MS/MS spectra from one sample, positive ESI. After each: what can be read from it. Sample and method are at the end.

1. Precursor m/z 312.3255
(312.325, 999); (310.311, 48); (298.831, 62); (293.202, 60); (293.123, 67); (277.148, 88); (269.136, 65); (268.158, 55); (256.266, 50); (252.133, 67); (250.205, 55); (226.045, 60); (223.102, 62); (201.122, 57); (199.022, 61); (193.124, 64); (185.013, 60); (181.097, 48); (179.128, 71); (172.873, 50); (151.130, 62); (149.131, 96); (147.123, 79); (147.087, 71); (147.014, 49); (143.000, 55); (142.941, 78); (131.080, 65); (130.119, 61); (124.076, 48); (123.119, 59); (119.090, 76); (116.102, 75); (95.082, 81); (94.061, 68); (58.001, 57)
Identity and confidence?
Ion formula probably C20H42NO+. This scan alone may not settle the call. Elutes at 13.6 min.

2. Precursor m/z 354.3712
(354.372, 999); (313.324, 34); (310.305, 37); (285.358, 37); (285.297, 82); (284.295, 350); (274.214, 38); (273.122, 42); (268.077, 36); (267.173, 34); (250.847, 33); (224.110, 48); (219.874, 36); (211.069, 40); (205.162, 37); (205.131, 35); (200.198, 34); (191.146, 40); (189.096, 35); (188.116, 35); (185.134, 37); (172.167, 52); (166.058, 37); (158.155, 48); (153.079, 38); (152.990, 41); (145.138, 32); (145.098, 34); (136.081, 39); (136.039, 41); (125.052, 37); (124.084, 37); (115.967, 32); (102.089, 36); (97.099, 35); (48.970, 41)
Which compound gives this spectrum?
Tentatively amylamine-C18:0, CCCCCCCCCCCCCCCCCC(=O)NCCCCC or a related isomer (C23H47NO, [M+H]+). Elutes at 13.8 min.

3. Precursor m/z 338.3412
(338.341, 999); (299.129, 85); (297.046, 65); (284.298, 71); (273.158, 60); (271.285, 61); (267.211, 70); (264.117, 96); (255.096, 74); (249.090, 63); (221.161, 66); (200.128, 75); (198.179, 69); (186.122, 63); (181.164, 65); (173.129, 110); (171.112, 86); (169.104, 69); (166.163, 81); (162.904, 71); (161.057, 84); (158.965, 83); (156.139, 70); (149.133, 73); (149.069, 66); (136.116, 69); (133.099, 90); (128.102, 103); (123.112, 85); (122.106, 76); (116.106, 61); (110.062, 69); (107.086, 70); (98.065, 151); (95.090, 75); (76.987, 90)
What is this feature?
Ion formula probably C22H44NO+. This scan alone may not settle the call. Elutes at 14.0 min.

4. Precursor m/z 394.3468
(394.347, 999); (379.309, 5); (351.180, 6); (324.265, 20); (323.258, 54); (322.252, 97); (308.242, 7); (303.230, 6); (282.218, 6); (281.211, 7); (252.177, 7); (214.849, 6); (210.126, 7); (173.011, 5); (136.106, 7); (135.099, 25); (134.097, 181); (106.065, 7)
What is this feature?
The ion is C28H44N+. This scan alone may not settle the call. Elutes at 14.1 min.

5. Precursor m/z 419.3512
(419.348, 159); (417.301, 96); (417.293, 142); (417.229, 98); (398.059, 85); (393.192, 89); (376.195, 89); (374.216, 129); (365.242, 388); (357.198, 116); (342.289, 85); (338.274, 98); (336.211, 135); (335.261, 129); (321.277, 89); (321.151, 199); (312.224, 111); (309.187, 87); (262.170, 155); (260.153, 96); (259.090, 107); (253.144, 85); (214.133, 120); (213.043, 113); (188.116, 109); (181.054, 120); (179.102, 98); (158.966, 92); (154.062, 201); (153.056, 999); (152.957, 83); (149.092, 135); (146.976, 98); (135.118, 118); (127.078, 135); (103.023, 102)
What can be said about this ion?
Ion formula probably C27H47O3+. This scan alone may not settle the call. Much of the strong signal is not assigned to this ion. Elutes at 14.3 min.

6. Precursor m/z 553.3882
(553.388, 481) C35H53O5+ precursor; (551.615, 31); (551.339, 41); (550.305, 36); (538.405, 26); (538.106, 29); (506.527, 27); (449.782, 31); (446.294, 38); (399.138, 26); (385.164, 30); (369.122, 29); (344.860, 29); (317.217, 39); (316.184, 48); (315.172, 99); (314.225, 29); (314.184, 162); (313.845, 29); (313.337, 31); (313.179, 999) C20H25O3+; (313.064, 30); (312.171, 45); (301.099, 31); (268.298, 26); (265.291, 28); (264.198, 38); (248.256, 35); (235.871, 26); (220.996, 30); (192.900, 32); (161.133, 31); (159.118, 34); (142.938, 28); (142.057, 32); (109.102, 36)
What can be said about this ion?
Ion formula probably C35H53O5+. This scan alone may not settle the call. Confidence 0.77. Elutes at 14.4 min.
Candidates for C35H52O5 [M+H]+, with the chance of each: 8-Hydroxyhyperforin 8,1-hemiacetal, CC(C)=CCCC1(C)C(CC=C(C)C)CC2(CC=C(C)C)C(=O)C3(CC=C(C)C)OC2(O)C1(C(=O)C(C)C)C3=O: 10% | not listed: 90%

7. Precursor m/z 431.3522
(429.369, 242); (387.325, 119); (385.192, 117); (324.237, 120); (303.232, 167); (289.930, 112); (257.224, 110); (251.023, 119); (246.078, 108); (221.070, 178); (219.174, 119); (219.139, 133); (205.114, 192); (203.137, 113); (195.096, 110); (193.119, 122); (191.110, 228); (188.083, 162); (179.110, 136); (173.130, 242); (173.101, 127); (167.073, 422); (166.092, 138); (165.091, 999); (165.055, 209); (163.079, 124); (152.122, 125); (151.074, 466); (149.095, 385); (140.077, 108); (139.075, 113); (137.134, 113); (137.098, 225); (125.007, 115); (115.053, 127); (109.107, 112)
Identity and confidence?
Ion formula probably C28H47O3+. Much of the strong signal is not assigned to this ion. Elutes at 14.4 min.

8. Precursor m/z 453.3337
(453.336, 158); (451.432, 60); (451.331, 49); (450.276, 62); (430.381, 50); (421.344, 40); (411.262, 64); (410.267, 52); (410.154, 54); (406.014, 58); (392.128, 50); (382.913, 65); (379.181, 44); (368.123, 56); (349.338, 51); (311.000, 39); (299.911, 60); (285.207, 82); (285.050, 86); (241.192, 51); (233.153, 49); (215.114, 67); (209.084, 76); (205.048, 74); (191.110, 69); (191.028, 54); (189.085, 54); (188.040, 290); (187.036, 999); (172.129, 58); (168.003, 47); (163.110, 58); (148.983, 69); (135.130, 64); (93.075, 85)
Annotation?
Ion formula probably C30H45O3+. This scan alone may not settle the call. Much of the strong signal is not assigned to this ion. Elutes at 14.4 min.

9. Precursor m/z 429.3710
(429.371, 200) C29H49O2+ precursor; (427.349, 104); (427.297, 67); (401.339, 70); (340.298, 66); (333.200, 67); (303.228, 85); (289.212, 68); (261.186, 110) C17H25O2+; (248.177, 59); (247.168, 93); (219.136, 126); (215.175, 62); (205.121, 296); (202.130, 110); (201.129, 104); (191.106, 130) C12H15O2+; (190.125, 66); (190.103, 61); (186.096, 70); (177.132, 68); (177.090, 188); (175.110, 150); (173.143, 59); (167.070, 330); (166.098, 184); (165.091, 999) C10H13O2+; (163.111, 203) C11H15O+; (151.080, 75); (149.096, 168) C10H13O+; (149.060, 73) C9H9O2+; (137.095, 93) C9H13O+; (137.058, 88); (135.117, 64) C10H15+; (135.085, 59); (109.106, 65)
What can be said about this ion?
The ion is C29H49O2+. This scan alone may not settle the call. Confidence 0.96. Elutes at 14.4 min.

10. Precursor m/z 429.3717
(429.374, 193) C29H49O2+ precursor; (427.375, 47); (401.329, 44); (327.218, 46); (317.247, 57) C21H33O2+; (303.214, 61); (289.210, 71); (233.171, 48); (233.149, 92); (219.138, 164) C14H19O2+; (205.149, 67); (205.121, 195); (203.142, 57); (197.075, 43); (191.107, 151) C12H15O2+; (189.124, 99); (178.137, 91); (177.090, 91); (175.111, 65) C12H15O+; (174.101, 73); (172.116, 45); (166.095, 272); (165.091, 999) C10H13O2+; (164.082, 177); (163.112, 102) C11H15O+; (159.122, 56); (156.092, 49); (149.095, 115) C10H13O+; (137.094, 65); (136.089, 69); (135.077, 74); (130.167, 45); (123.114, 43); (122.077, 43); (109.107, 45); (107.096, 45)
What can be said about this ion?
The ion is C29H49O2+. This scan alone may not settle the call. Confidence 0.95. Elutes at 14.9 min.
Candidates for C29H48O2 [M+H]+, with the chance of each: Cc1c(C)c2c(c(C)c1O)CCC(C)(C=CCC(C)CCCC(C)CCCC(C)C)O2: 30% | C=C(C)C(CCC(C)CCCC(C)C)CCC1(C)CCc2c(C)c(O)c(C)c(C)c2O1: 4% | CC(=CCC1=C(C)C(=O)C(C)=C(C)C1=O)CCCC(C)CCCC(C)CCCC(C)C: 4% | not listed: 62%

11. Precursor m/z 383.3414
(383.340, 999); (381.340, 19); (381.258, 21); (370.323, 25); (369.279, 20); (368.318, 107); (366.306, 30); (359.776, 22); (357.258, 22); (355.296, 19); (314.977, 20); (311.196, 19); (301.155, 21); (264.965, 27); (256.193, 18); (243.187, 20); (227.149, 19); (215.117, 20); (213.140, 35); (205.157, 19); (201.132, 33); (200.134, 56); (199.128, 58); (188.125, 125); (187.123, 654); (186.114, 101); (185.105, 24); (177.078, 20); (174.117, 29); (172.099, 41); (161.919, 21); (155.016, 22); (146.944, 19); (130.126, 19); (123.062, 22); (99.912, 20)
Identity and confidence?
Ranked ion formulas (unconfirmed): C26H43N2+ 0.14. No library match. Elutes at 15.1 min.

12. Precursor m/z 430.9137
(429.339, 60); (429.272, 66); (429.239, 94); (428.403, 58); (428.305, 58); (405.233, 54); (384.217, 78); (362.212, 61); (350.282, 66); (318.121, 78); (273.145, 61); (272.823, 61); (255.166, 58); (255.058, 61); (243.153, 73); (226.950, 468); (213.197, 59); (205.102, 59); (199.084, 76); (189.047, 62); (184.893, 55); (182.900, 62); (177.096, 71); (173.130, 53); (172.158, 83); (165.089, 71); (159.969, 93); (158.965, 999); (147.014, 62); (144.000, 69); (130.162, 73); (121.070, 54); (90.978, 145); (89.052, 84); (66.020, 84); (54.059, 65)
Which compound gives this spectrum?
Reads as inorganic or metal-containing ion. This scan alone may not settle the call. Confidence 0.78. Elutes at 16.2 min.

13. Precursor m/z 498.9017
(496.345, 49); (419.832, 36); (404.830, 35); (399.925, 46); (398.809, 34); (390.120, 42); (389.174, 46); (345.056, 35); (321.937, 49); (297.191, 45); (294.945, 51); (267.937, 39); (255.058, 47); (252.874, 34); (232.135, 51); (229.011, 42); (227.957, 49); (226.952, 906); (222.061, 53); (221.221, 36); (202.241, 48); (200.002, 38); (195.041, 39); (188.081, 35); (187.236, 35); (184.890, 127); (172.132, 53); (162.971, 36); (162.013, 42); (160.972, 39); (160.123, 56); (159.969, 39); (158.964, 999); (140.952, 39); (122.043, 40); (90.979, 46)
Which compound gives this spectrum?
Reads as inorganic or metal-containing ion. Confidence 0.80. Elutes at 16.2 min.

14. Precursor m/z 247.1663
(207.148, 10); (189.112, 53); (175.916, 11); (166.127, 18); (165.150, 12); (165.115, 180) C8H13N4+; (149.089, 39); (148.086, 398) C8H10N3+; (137.075, 10); (130.067, 11); (125.090, 117); (124.088, 999) C6H10N3+; (123.967, 11); (122.971, 14); (120.075, 11); (108.066, 17); (107.061, 124) C6H7N2+; (46.949, 11)
Annotation?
Ion formula probably C12H19N6+. This scan alone may not settle the call. Confidence 0.83. Elutes at 16.2 min.

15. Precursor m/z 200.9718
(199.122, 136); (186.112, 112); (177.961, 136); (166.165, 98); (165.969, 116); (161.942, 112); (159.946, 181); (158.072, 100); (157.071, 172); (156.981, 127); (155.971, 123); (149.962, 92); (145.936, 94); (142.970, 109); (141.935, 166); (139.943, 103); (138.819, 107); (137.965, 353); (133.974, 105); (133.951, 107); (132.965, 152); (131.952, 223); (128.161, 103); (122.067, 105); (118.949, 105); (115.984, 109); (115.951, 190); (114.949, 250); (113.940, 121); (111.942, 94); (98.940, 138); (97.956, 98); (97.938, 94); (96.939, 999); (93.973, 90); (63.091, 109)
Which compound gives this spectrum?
Reads as inorganic or metal-containing ion. Confidence 0.65. Elutes at 16.3 min.

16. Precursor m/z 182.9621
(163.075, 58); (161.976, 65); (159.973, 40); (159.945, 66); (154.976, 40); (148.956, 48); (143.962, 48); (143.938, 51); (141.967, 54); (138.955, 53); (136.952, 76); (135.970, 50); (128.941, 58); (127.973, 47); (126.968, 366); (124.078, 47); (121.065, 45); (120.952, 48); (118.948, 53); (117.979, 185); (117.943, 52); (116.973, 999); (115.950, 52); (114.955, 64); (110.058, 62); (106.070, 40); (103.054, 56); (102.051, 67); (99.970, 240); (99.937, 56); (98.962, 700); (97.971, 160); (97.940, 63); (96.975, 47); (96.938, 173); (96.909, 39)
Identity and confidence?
Reads as inorganic or metal-containing ion. Confidence 0.80. Elutes at 16.3 min.

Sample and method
Organism: Homo sapiens
MS platform: maXis
Study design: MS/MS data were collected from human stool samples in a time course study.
Material: stool
Method: maXis instrument, MS/MS
Title: Human Stool Study from Human Stool
MassIVE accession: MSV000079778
